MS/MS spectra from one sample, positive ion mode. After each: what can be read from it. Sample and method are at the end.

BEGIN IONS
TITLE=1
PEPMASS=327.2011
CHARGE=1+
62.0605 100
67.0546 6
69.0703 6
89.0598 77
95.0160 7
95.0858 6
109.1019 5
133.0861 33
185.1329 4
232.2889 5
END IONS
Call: The ion is C14H31O8+. Estimated probability 0.99. Observed at 7.3 min.
Peak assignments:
  m/z 67.0546 C5H7+
  m/z 69.0703 C5H9+
  m/z 89.0598 C4H9O2+
  m/z 95.0858 C7H11+
  m/z 109.1019 C8H13+
  m/z 133.0861 C6H13O3+ (C8H18O5 lost)

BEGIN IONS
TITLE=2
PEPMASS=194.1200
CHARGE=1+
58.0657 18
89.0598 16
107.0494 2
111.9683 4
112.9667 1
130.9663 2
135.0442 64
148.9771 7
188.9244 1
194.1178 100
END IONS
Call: Likely formula C11H15NO2 ([M+H]+, ion C11H16NO2+). Estimated probability 0.86. Observed at 7.3 min.
Candidates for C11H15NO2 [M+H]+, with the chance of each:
  Butyl 4-aminobenzoate, CCCCOC(=O)c1ccc(N)cc1 0.35
  pentyl pyridine-4-carboxylate, CCCCCOC(=O)c1ccncc1 0.04
  not listed 0.61
Peak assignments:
  m/z 58.0657 C3H8N+ (C8H8O2 lost)
  m/z 135.0442 C8H7O2+ (C3H9N lost)
  m/z 194.1178 C11H16NO2+ (precursor)

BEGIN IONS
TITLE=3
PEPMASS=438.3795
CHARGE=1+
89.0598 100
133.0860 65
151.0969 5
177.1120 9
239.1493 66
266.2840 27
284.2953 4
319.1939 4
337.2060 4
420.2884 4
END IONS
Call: Likely formula C23H48O6 ([M+NH4]+, ion C23H52NO6+). Estimated probability 0.86. Observed at 7.3 min.
Candidates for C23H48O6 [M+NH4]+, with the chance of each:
  CCCCCCCCCCCC(C)OCCOCCOCCOCCOCCO (in silico) 0.12
  2-[2-[2-[2-(2-tridecoxyethoxy)ethoxy]ethoxy]ethoxy]ethanol, CCCCCCCCCCCCCOCCOCCOCCOCCOCCO 0.11
  not listed 0.77
Peak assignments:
  m/z 151.0969 C6H15O4+
  m/z 239.1493 C10H23O6+ (C13H29N lost)

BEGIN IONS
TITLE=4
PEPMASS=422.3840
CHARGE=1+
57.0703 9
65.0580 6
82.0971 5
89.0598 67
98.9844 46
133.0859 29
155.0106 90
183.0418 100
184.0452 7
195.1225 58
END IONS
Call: Tentative composition C23H52NO5+. Much of the strong signal is not assigned to this ion. Observed at 7.3 min.

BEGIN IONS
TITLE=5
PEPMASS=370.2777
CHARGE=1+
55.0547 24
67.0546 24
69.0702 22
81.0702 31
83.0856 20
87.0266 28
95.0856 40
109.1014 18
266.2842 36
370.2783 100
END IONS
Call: Tentative composition C21H40NO2S+. Estimated probability 0.66. Observed at 7.3 min.
Candidates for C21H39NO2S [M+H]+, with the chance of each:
  CCCCCCCCC=CCCCCCCCC1NC(C(=O)O)CS1 (in silico) 0.16
  not listed 0.84
Peak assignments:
  m/z 55.0547 C4H7+
  m/z 67.0546 C5H7+
  m/z 69.0702 C5H9+
  m/z 81.0702 C6H9+
  m/z 83.0856 C6H11+
  m/z 87.0266 C4H7S+
  m/z 95.0856 C7H11+
  m/z 109.1014 C8H13+
  m/z 266.2842 C18H36N+ (C3H4O2S lost)
  m/z 370.2783 C21H40NO2S+ (precursor)

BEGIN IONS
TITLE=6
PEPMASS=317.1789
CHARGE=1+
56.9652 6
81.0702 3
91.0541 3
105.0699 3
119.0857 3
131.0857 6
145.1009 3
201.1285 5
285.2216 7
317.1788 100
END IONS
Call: By mass alone: 145.1009 C11H13+, 131.0857 C10H11+, 119.0857 C9H11+, 105.0699 C8H9+, 91.0541 C7H7+, 81.0702 C6H9+. No confident formula. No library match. Observed at 7.4 min.

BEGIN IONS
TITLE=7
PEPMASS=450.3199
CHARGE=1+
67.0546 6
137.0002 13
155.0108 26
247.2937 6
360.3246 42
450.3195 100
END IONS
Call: Tentative composition C24H45NNaO5+. This scan alone may not settle the call. Estimated probability 0.72. Observed at 7.4 min.
Peak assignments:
  m/z 67.0546 C5H7+
  m/z 360.3246 C22H43NNaO+ (C2H2O4 lost)
  m/z 450.3195 C24H45NNaO5+ (precursor)

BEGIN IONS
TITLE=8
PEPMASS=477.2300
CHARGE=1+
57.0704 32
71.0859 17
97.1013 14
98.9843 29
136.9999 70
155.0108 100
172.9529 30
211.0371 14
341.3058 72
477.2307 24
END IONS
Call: By mass alone: 97.1013 C7H13+, 71.0859 C5H11+, 57.0704 C4H9+. No confident formula. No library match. Observed at 7.4 min.

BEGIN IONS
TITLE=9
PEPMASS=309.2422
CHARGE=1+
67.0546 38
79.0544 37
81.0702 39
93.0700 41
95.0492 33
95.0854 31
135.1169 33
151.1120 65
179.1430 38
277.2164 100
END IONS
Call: Likely the lipid FA 18:3;O methyl ester (C19H32O3, [M+H]+). Estimated probability 0.74. Observed at 7.4 min.
Peak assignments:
  m/z 67.0546 C5H7+
  m/z 79.0544 C6H7+
  m/z 81.0702 C6H9+
  m/z 93.0700 C7H9+
  m/z 95.0492 C6H7O+
  m/z 95.0854 C7H11+
  m/z 135.1169 C10H15+ (C9H18O3 lost)
  m/z 151.1120 C10H15O+ (C9H18O2 lost)
  m/z 179.1430 C12H19O+ (C7H14O2 lost)
  m/z 277.2164 C18H29O2+ (CH4O lost)

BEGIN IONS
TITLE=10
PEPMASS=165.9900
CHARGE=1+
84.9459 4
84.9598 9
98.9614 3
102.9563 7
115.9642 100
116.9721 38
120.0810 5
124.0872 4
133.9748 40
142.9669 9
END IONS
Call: Likely inorganic or metal-containing ion. Estimated probability 0.80. Observed at 7.4 min.

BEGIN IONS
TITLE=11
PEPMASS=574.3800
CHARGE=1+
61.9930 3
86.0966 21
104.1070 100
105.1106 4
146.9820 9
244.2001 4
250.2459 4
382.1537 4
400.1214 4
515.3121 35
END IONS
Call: By mass alone: 104.1070 C5H14NO+, 86.0966 C5H12N+. No confident formula. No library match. Observed at 7.4 min.

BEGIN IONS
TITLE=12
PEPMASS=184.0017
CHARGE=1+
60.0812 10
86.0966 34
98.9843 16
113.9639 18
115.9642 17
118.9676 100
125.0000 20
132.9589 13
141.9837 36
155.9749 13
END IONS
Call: Likely inorganic or metal-containing ion. Estimated probability 0.80. Observed at 7.4 min.

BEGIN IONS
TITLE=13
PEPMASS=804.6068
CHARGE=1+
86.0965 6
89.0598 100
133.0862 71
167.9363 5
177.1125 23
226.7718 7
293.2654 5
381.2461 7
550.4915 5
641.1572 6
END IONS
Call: By mass alone: 133.0862 C6H13O3+, 89.0598 C4H9O2+, 86.0965 C5H12N+. No confident formula. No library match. Observed at 7.5 min.

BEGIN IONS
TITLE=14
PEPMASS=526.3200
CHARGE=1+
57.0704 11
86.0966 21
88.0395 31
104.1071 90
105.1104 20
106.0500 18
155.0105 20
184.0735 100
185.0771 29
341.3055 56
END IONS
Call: By mass alone: 106.0500 C3H8NO3+, 104.1071 C5H14NO+, 88.0395 C3H6NO2+, 86.0966 C5H12N+, 57.0704 C4H9+. No confident formula. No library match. Observed at 7.5 min.

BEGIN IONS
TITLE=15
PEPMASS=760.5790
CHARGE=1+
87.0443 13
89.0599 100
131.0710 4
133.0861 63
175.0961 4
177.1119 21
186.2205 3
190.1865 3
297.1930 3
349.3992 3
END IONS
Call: Tentatively CCCCCCCCCCCCCCOCCOCCOCCOCCOCCOCCOCCOCCOCCOCCOCCOCCO or a related isomer (C38H78O13, [M+NH4]+). Class: Organooxygen compounds. Estimated probability 0.65. Observed at 7.5 min.
Candidates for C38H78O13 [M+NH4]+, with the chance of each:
  CCCCCCCCCCCCCCOCCOCCOCCOCCOCCOCCOCCOCCOCCOCCOCCOCCO 0.65
  not listed 0.35
Peak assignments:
  m/z 87.0443 C4H7O2+
  m/z 89.0599 C4H9O2+
  m/z 131.0710 C6H11O3+
  m/z 133.0861 C6H13O3+
  m/z 177.1119 C8H17O4+

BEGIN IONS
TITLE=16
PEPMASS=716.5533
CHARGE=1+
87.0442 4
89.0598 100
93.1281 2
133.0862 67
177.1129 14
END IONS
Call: Likely formula C36H74O12 ([M+NH4]+, ion C36H78NO12+). Class: Organooxygen compounds. Estimated probability 0.76. Observed at 7.5 min.
Candidates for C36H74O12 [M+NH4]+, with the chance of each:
  CCCCCCCCCCCCCCOCCOCCOCCOCCOCCOCCOCCOCCOCCOCCOCCO 0.46
  not listed 0.54
Peak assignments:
  m/z 87.0442 C4H7O2+
  m/z 89.0598 C4H9O2+
  m/z 133.0862 C6H13O3+
  m/z 177.1129 C8H17O4+

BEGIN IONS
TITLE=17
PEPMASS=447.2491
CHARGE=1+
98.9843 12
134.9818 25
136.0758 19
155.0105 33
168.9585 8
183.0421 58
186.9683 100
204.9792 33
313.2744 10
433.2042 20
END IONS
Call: Tentative composition C20H41NaO7P+. This scan alone may not settle the call. Observed at 7.5 min.

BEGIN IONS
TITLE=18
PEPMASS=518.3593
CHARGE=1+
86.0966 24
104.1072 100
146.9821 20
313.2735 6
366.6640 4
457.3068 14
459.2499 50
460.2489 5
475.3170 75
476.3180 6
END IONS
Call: Likely formula C25H54NO6P ([M+Na]+, ion C25H54NNaO6P+). Estimated probability 0.82. Observed at 7.6 min.
Peak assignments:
  m/z 86.0966 C5H12N+
  m/z 104.1072 C5H14NO+
  m/z 146.9821 C2H5NaO4P+
  m/z 313.2735 C19H37O3+
  m/z 457.3068 C23H47NaO5P+ (C2H7NO lost)
  m/z 475.3170 C23H49NaO6P+ (C2H5N lost)

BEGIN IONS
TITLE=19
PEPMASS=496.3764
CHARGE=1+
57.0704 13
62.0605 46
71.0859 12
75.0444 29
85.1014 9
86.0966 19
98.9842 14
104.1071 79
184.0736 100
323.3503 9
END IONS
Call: Tentatively the lipid LPC O-17:0 (C25H54NO6P, [M+H]+). Estimated probability 0.59. Observed at 7.6 min.
Peak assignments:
  m/z 57.0704 C4H9+
  m/z 62.0605 C2H8NO+
  m/z 71.0859 C5H11+
  m/z 75.0444 C3H7O2+
  m/z 85.1014 C6H13+
  m/z 86.0966 C5H12N+
  m/z 98.9842 H4O4P+
  m/z 104.1071 C5H14NO+
  m/z 184.0736 C5H15NO4P+

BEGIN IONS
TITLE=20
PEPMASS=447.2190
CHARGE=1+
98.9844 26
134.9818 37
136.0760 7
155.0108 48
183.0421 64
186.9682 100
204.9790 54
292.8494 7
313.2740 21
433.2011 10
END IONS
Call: By mass alone: 136.0760 C8H10NO+. No confident formula. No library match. Observed at 7.6 min.

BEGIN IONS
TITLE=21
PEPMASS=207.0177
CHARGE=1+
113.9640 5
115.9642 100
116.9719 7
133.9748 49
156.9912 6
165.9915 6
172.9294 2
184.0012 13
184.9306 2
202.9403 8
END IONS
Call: Likely inorganic or metal-containing ion. This scan alone may not settle the call. Estimated probability 0.78. Observed at 7.6 min.

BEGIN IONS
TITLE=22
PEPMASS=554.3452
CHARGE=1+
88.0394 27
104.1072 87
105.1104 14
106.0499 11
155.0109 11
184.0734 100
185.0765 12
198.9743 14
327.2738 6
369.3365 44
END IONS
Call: Likely the lipid LPS 20:0 (C26H52NO9P, [M+H]+). Estimated probability 0.80. Observed at 7.6 min.
Peak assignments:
  m/z 88.0394 C3H6NO2+
  m/z 104.1072 C5H14NO+
  m/z 106.0499 C3H8NO3+
  m/z 155.0109 C3H8O5P+
  m/z 184.0734 C5H15NO4P+
  m/z 369.3365 C23H45O3+ (C3H8NO6P lost)

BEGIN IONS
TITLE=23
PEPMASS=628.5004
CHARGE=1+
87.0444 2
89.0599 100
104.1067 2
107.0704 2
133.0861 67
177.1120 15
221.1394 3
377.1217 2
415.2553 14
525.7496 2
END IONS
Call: Tentatively CCCCCCCCCCCCCCOCCOCCOCCOCCOCCOCCOCCOCCOCCO or a related isomer (C32H66O10, [M+NH4]+). Estimated probability 0.66. Observed at 7.6 min.
Candidates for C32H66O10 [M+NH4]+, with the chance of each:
  CCCCCCCCCCCCCCOCCOCCOCCOCCOCCOCCOCCOCCOCCO 0.66
  not listed 0.34
Peak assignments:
  m/z 89.0599 C4H9O2+
  m/z 133.0861 C6H13O3+
  m/z 177.1120 C8H17O4+
  m/z 415.2553 C18H39O10+

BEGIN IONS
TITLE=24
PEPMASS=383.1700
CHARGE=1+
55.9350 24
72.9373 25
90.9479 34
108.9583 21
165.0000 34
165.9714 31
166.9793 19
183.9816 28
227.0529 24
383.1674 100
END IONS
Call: Likely iron adduct ion: FeC13H33N3O6+. This scan alone may not settle the call. Estimated probability 0.80. Observed at 7.6 min.

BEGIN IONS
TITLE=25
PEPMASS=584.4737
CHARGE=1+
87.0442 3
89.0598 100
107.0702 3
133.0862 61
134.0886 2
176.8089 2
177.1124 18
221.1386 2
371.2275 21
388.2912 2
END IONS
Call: Tentatively CCCCCCCCCCCCCCOCCOCCOCCOCCOCCOCCOCCOCCO or a related isomer (C30H62O9, [M+NH4]+). Estimated probability 0.60. Observed at 7.6 min.
Candidates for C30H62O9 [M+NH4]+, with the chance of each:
  CCCCCCCCCCCCCCOCCOCCOCCOCCOCCOCCOCCOCCO 0.60
  not listed 0.40
Peak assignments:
  m/z 89.0598 C4H9O2+
  m/z 133.0862 C6H13O3+
  m/z 177.1124 C8H17O4+
  m/z 371.2275 C16H35O9+

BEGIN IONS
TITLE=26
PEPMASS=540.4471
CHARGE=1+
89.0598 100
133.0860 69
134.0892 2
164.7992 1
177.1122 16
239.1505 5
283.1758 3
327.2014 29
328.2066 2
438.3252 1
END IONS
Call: Tentatively CCCCCCCCCCCCCCOCCOCCOCCOCCOCCOCCOCCO or a related isomer (C28H58O8, [M+NH4]+). Estimated probability 0.60. Observed at 7.6 min.
Candidates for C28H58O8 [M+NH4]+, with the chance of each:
  CCCCCCCCCCCCCCOCCOCCOCCOCCOCCOCCOCCO 0.60
  not listed 0.40
Peak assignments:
  m/z 327.2014 C14H31O8+

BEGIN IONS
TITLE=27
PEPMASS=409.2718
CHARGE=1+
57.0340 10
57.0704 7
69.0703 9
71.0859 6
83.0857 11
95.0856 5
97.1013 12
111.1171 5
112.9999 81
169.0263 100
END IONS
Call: Likely formula C20H41O6P ([M+H]+, ion C20H42O6P+). Estimated probability 0.90. Observed at 7.7 min.
Candidates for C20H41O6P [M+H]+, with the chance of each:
  CCCCCCCCCCCCCCCC1OCC(COP(=O)(O)OC)O1 (in silico) 0.19
  not listed 0.81
Peak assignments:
  m/z 57.0340 C3H5O+
  m/z 57.0704 C4H9+
  m/z 69.0703 C5H9+
  m/z 71.0859 C5H11+
  m/z 83.0857 C6H11+
  m/z 95.0856 C7H11+
  m/z 97.1013 C7H13+
  m/z 111.1171 C8H15+
  m/z 112.9999 CH6O4P+
  m/z 169.0263 C4H10O5P+

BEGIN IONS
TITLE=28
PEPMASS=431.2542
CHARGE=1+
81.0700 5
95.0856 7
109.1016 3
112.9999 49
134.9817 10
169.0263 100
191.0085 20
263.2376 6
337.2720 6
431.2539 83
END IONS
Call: Tentative composition C20H41NaO6P+. Estimated probability 0.78. Observed at 7.7 min.
Candidates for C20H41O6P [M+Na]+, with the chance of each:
  CCCCCCCCCCCCCCCC1OCC(COP(=O)(O)OC)O1 (in silico) 0.17
  not listed 0.83
Peak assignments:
  m/z 81.0700 C6H9+
  m/z 95.0856 C7H11+
  m/z 134.9817 CH5NaO4P+
  m/z 191.0085 C4H9NaO5P+
  m/z 263.2376 C18H31O+ (C2H10NaO5P lost)
  m/z 337.2720 C19H38NaO3+ (CH3O3P lost)
  m/z 431.2539 C20H41NaO6P+ (precursor)

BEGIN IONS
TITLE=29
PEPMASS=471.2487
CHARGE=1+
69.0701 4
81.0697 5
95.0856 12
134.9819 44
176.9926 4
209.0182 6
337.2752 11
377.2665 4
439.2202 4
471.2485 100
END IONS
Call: Tentatively CCCCCC=CCC=CCCCCCCCC(=O)OCC(O)COP(=O)(O)OC or a related isomer (C22H41O7P, [M+Na]+). Estimated probability 0.55. Observed at 7.7 min.
Candidates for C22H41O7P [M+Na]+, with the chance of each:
  CCCCCC=CCC=CCCCCCCCC(=O)OCC(O)COP(=O)(O)OC 0.55
  CCCCCC=CCC=CCCCCCCCC(=O)OC(CO)COP(=O)(O)OC (in silico) 0.06
  not listed 0.39
Peak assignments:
  m/z 69.0701 C5H9+
  m/z 81.0697 C6H9+
  m/z 95.0856 C7H11+
  m/z 134.9819 CH5NaO4P+
  m/z 176.9926 C3H7NaO5P+
  m/z 209.0182 C4H11NaO6P+
  m/z 337.2752 C21H37O3+ (CH4NaO4P lost)
  m/z 377.2665 C21H38NaO4+ (CH3O3P lost)
  m/z 471.2485 C22H41NaO7P+ (precursor)

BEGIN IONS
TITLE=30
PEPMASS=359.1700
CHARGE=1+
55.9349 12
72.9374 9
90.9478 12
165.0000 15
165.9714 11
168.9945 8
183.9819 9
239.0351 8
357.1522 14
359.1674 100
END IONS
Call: Likely iron adduct ion: FeC17H35O2S+. Estimated probability 0.84. Observed at 7.7 min.

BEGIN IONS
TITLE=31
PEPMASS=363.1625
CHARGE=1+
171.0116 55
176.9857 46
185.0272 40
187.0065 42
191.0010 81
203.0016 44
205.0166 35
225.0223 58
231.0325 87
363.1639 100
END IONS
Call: Candidate ion formulas, none certain: C20H25ClFN2O+ (score 0.22, explains 86%). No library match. Observed at 7.7 min.

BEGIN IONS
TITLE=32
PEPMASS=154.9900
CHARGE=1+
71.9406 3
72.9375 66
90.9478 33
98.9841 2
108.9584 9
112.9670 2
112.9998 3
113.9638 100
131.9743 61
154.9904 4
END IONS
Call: Likely inorganic or metal-containing ion. Estimated probability 0.80. Observed at 7.7 min.

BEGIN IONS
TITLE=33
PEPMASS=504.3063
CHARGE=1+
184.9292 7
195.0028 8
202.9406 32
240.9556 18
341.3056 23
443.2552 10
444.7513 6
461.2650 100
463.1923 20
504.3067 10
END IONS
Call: Likely the lipid LPE 18:0 (C23H48NO7P, [M+Na]+). Estimated probability 0.72. Observed at 7.7 min.
Peak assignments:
  m/z 195.0028 C3H9NaO6P+
  m/z 341.3056 C21H41O3+ (C2H7NNaO4P lost)
  m/z 443.2552 C21H41NaO6P+ (C2H7NO lost)
  m/z 461.2650 C21H43NaO7P+ (C2H5N lost)
  m/z 504.3067 C23H48NNaO7P+ (precursor)

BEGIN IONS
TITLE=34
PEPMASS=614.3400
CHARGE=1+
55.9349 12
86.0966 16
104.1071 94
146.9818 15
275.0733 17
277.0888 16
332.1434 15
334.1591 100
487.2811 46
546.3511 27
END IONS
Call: By mass alone: 104.1071 C5H14NO+, 86.0966 C5H12N+. No confident formula. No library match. Observed at 7.7 min.

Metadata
Organism: Mus musculus
Acquired on: Q Exactive
Extract: methanol-water (1:1)
Material: duodenum
Method: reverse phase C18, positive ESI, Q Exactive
Title: ABX 3D Mouse Plates 1-16
